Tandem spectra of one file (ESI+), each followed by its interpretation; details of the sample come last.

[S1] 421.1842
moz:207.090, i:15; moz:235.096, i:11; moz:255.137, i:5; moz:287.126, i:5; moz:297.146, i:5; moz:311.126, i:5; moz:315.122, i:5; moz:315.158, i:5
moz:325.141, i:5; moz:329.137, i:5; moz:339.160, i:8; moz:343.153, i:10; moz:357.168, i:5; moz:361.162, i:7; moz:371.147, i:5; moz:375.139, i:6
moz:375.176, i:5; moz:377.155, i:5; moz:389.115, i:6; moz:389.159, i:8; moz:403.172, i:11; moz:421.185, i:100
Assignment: Ion C22H29O8+, likely [M+H]+ of C22H28O8; structure open. It comes off at 363 s.

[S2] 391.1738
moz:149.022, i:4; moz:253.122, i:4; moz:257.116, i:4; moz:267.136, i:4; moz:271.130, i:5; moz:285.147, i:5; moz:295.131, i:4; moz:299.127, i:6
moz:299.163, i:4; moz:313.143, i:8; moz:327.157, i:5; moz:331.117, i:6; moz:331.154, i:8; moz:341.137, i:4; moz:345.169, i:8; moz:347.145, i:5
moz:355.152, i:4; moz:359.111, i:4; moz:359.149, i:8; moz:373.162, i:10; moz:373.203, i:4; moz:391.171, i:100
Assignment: Ion C21H27O7+, likely [M+H]+ of C21H26O7; structure open. It comes off at 364 s.

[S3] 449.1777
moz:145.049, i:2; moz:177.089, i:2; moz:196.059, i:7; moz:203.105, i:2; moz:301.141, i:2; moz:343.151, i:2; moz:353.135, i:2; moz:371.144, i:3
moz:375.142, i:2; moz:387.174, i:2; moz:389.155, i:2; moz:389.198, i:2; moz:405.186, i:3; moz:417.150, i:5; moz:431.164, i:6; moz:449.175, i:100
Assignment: Ion formula probably C23H29O9+. This scan alone may not settle the call. It comes off at 366 s.

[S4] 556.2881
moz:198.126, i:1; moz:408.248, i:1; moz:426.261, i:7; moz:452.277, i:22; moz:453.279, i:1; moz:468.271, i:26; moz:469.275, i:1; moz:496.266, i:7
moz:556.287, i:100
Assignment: Candidate ion formulas, none certain: C26H47NNaO8S+ 0.27. Losses from the precursor: C2H4O2 to 496.266. It comes off at 374 s.

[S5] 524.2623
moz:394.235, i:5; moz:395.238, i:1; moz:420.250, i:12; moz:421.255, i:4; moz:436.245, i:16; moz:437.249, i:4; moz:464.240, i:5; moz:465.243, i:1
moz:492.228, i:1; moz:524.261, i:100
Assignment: Ion formula probably C30H38NO7+. Estimated probability 0.69. It comes off at 405 s.
Peak assignments: 394.235 C25H32NO3+; 420.250 C27H34NO3+; 436.245 C27H34NO4+ (C3H4O3 lost); 464.240 C28H34NO5+ (C2H4O2 lost); 524.261 C30H38NO7+ precursor

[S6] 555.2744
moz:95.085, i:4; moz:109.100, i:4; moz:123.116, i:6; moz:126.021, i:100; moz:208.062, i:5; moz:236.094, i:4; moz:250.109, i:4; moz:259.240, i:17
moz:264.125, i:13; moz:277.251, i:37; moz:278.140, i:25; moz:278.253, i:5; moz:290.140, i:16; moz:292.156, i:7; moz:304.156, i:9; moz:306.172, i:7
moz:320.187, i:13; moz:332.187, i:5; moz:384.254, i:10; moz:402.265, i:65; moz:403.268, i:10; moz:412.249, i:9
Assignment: Ion C24H47N2O8S2+, likely [M+H]+ of C24H46N2O8S2; structure open. Estimated probability 0.74. It comes off at 411 s.
Peak assignments: 95.085 C7H11+; 109.100 C8H13+; 123.116 C9H15+; 126.021 C2H8NO3S+; 208.062 C7H14NO4S+; 236.094 C9H18NO4S+; 250.109 C10H20NO4S+; 259.240 C19H31+; 264.125 C11H22NO4S+; 277.251 C19H33O+; 278.140 C12H24NO4S+; 290.140 C13H24NO4S+; 292.156 C13H26NO4S+; 304.156 C14H26NO4S+; 306.172 C14H28NO4S+; 320.187 C15H30NO4S+; 332.187 C16H30NO4S+; 384.254 C21H38NO3S+; 402.265 C21H40NO4S+; 412.249 C22H38NO4S+

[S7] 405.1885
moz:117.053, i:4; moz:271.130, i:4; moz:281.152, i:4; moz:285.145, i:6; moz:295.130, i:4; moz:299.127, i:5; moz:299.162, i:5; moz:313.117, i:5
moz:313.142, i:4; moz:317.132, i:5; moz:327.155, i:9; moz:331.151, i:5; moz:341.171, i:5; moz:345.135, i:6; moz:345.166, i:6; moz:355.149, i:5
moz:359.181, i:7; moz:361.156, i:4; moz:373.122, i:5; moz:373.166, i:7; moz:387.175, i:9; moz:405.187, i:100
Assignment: Ion formula probably C22H29O7+. It comes off at 417 s.

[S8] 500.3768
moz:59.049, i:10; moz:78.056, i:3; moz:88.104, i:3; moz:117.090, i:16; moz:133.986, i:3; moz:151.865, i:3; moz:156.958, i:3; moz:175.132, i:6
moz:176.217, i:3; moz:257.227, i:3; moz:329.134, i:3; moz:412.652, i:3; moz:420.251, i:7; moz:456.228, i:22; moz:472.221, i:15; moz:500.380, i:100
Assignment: By mass alone: 117.090 C6H13O2+, 59.049 C3H7O+. It comes off at 431 s.

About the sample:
Source given for the study: environmental samples
Mass spectrometer: LTQ Orbitrap Elite
Study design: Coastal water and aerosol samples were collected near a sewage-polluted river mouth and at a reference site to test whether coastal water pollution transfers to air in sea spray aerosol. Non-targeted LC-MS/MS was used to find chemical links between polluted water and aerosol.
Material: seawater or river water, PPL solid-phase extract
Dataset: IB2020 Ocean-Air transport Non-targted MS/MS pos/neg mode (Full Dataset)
